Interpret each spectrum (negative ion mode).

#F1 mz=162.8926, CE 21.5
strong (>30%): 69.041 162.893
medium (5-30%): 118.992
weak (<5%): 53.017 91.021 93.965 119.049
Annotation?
Likely inorganic or metal-containing ion. This scan alone may not settle the call. The spectrum may be mixed. Retention time: 30.3 min.

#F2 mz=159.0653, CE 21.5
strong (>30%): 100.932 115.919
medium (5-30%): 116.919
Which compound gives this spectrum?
Likely inorganic or metal-containing ion. The spectrum may be mixed. Retention time: 30.3 min.

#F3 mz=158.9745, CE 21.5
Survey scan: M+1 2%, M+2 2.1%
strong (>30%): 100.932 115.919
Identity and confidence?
Likely inorganic or metal-containing ion. Retention time: 30.3 min.

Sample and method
Source: Solanum lycopersicum
MS platform: Thermo Q Exactive Plus Orbitrap
Method: C30 reversed phase, negative mode
Strain: Moneymaker
Material: roots
Extract: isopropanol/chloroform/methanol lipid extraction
Treatment: control (no waterlogging)
Study: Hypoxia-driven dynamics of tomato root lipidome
